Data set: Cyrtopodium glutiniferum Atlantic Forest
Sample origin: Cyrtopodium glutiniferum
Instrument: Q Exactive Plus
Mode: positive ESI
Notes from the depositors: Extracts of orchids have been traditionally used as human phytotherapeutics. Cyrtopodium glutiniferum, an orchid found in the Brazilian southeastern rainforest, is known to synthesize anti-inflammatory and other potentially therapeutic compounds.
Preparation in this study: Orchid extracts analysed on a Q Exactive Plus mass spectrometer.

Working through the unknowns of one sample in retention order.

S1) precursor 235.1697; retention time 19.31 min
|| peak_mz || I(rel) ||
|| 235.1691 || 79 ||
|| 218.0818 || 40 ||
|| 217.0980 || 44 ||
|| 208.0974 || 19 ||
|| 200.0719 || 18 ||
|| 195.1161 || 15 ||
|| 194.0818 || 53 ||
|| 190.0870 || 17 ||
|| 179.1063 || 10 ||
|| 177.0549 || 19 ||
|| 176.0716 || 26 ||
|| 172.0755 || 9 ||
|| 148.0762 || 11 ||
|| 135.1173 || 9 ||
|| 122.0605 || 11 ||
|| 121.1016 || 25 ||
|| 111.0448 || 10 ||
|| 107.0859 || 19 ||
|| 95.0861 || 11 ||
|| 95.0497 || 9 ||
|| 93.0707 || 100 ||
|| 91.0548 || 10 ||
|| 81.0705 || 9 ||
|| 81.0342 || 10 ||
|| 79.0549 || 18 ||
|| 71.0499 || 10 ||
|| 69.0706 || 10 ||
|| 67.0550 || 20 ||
Ion formula C15H23O2+; adduct and structure open.

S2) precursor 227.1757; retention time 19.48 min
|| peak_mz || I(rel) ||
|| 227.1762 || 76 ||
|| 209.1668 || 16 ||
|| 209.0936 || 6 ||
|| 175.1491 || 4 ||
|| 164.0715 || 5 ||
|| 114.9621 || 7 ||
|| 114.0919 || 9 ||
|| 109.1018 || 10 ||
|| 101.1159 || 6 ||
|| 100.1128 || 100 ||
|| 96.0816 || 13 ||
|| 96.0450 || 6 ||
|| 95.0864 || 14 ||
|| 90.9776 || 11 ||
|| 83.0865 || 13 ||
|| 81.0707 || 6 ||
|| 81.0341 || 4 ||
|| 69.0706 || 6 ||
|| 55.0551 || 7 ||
C12H23N2O2+; most likely C12H22N2O2 as [M+H]+. No structure assigned.
Ranked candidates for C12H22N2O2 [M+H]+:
  19% 1,8-diazacyclotetradecane-2,7-dione, O=C1CCCCC(=O)NCCCCCCN1
  81% something else

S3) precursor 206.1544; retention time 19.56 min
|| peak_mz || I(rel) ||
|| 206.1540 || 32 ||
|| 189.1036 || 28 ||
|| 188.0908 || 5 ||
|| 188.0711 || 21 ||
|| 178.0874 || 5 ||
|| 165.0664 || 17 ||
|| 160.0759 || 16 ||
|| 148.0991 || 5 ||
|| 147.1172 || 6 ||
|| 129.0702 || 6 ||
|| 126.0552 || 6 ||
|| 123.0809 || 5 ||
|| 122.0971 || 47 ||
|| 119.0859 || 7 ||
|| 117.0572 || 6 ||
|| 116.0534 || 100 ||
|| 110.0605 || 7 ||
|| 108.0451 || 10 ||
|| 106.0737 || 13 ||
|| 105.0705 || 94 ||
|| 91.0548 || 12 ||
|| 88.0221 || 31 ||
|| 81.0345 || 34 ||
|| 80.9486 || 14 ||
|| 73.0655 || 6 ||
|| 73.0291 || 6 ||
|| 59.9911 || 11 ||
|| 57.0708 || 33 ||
C13H20NO+; most likely C13H19NO as [M+H]+. No structure assigned.

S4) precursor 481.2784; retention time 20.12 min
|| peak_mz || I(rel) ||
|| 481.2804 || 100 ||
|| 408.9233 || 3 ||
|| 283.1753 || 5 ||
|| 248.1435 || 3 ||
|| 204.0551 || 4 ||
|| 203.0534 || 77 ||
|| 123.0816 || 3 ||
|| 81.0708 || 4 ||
Best ion formula, uncertain: C24H42NaO8+.

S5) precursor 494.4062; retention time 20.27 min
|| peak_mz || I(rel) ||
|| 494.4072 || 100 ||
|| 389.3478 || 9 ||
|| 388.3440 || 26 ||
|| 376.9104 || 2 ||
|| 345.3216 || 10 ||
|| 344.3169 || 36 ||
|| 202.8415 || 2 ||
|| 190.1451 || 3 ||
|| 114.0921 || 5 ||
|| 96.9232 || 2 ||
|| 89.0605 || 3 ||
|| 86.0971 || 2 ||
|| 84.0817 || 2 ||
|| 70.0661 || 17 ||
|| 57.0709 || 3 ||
C26H56NO7+; most likely C26H55NO7 as [M+H]+. No structure assigned.
Ranked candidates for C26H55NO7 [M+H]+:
  22% CCCCCCCCCCCCN(CCOCCOCCO)CCOCCOCCOCCO (in silico)
  78% something else

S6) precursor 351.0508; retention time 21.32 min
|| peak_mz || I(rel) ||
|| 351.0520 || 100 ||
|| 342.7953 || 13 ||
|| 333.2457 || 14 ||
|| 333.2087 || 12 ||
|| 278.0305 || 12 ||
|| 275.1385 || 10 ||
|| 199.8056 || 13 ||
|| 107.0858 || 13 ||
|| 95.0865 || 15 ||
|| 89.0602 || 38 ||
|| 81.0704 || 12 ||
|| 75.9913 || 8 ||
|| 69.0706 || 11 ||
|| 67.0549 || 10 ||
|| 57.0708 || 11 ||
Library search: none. No formula scored well. By mass alone: 107.0858 C8H11+, 95.0865 C7H11+, 89.0602 C4H9O2+, 81.0704 C6H9+, 69.0706 C5H9+, 67.0549 C5H7+.

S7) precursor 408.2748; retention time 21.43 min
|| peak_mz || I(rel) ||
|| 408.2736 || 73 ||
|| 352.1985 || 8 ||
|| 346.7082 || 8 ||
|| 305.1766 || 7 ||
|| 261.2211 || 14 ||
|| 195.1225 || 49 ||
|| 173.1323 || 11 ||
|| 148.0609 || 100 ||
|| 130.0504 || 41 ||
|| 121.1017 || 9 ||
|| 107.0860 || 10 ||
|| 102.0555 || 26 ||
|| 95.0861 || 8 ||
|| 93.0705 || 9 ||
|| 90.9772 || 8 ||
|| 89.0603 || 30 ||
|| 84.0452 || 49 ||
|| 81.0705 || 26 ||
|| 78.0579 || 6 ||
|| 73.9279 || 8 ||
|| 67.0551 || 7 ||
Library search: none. No formula scored well. By mass alone: 148.0609 C5H10NO4+, 130.0504 C5H8NO3+, 121.1017 C9H13+, 107.0860 C8H11+, 102.0555 C4H8NO2+, 89.0603 C4H9O2+, 84.0452 C4H6NO+, 81.0705 C6H9+.

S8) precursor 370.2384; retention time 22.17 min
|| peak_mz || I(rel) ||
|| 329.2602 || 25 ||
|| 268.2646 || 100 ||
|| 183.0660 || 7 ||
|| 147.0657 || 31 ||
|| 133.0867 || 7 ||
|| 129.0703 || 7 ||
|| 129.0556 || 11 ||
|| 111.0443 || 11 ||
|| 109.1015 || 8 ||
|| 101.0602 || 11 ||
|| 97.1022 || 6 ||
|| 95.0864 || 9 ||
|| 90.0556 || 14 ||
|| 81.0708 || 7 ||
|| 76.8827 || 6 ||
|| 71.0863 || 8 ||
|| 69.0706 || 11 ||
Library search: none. No formula scored well. By mass alone: 147.0657 C6H11O4+, 129.0556 C6H9O3+, 111.0443 C6H7O2+, 101.0602 C5H9O2+, 95.0864 C7H11+, 90.0556 C3H8NO2+, 71.0863 C5H11+, 69.0706 C5H9+.

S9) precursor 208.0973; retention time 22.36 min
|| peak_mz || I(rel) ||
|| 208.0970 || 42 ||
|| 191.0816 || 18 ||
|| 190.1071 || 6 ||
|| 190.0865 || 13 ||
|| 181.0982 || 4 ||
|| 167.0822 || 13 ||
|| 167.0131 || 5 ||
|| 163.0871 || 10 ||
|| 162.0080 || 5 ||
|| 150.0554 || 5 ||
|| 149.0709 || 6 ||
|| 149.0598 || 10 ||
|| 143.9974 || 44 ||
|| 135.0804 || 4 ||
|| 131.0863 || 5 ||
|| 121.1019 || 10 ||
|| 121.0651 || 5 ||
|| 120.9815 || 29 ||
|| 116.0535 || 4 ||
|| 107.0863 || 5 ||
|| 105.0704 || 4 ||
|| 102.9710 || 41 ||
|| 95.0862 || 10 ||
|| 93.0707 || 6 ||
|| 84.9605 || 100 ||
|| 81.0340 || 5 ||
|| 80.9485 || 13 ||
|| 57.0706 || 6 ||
Best ion formula, uncertain: C11H14NO3+. Possibly formed in the source. Much of the strong signal is not assigned to this ion.

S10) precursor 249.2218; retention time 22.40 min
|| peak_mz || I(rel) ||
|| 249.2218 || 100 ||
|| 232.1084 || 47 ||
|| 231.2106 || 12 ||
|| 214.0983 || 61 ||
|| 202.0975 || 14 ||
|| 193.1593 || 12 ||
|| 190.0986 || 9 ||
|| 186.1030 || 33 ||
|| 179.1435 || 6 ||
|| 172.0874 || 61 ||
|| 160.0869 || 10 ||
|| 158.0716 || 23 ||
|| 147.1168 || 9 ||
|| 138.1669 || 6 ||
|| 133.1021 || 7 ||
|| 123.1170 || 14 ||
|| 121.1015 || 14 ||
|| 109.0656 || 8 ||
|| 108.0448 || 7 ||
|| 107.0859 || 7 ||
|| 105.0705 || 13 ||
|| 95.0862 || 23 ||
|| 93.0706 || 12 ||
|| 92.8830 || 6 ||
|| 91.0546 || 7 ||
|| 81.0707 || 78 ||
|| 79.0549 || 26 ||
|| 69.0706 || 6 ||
Ion formula C17H29O+; adduct and structure open.

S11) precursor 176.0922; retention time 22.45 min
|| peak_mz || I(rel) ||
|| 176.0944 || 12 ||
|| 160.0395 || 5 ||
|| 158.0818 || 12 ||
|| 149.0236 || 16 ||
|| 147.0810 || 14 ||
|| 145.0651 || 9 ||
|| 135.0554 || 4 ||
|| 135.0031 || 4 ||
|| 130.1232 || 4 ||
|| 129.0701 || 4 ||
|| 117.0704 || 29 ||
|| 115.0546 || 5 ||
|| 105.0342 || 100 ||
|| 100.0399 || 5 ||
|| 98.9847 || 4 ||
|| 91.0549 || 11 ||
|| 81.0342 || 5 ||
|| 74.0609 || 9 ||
C7H14NO4+; most likely C7H13NO4 as [M+H]+. No structure assigned.

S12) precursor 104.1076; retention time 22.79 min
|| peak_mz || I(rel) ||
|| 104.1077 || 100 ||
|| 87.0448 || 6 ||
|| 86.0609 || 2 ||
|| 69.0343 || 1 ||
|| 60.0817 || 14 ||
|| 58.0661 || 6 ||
Tentatively Choline, C[N+](C)(C)CCO or a related isomer (C5H14NO, [M]+). Likely class: Organonitrogen compounds.
Ranked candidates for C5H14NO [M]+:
  45% Choline, C[N+](C)(C)CCO
  55% something else

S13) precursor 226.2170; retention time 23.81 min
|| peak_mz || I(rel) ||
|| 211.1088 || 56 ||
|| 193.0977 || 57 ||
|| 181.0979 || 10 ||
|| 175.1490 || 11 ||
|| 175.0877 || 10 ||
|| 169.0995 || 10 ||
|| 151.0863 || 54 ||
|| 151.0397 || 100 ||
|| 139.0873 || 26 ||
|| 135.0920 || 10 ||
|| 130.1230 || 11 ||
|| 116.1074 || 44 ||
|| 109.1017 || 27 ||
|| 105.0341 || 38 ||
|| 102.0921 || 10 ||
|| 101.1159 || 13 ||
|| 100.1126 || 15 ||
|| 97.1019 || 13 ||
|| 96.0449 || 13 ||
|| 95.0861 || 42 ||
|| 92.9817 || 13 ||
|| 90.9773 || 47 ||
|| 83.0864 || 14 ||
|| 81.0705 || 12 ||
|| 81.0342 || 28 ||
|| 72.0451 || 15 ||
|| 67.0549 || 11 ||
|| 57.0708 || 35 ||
Best ion formula, uncertain: C14H28NO+. This spectrum alone may not be enough to confirm it. Much of the strong signal is not assigned to this ion.

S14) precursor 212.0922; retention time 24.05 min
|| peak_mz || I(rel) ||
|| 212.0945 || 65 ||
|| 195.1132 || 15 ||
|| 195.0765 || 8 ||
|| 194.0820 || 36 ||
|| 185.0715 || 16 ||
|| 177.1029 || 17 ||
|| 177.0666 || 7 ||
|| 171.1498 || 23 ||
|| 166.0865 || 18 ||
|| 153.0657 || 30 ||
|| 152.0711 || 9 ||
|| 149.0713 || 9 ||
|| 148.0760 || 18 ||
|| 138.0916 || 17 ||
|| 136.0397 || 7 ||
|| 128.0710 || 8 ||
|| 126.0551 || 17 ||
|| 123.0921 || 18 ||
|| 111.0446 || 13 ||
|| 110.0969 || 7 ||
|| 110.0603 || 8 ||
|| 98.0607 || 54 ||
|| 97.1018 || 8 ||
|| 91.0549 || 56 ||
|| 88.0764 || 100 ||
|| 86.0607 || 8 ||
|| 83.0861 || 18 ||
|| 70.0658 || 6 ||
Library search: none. Formula candidates: C10H14NO4+ (60% of fragment height). If right, neutral C10H13NO4, [M+H]+. Losses from the precursor: H2O to 194.0820, CH2O2 to 166.0865, CH2O2 + H2O to 148.0760, C2H2O3 to 138.0916. By mass alone: 152.0711 C8H10NO2+, 148.0760 C9H10NO+, 138.0916 C8H12NO+, 111.0446 C6H7O2+, 98.0607 C5H8NO+, 91.0549 C7H7+, 88.0764 C4H10NO+, 83.0861 C6H11+.
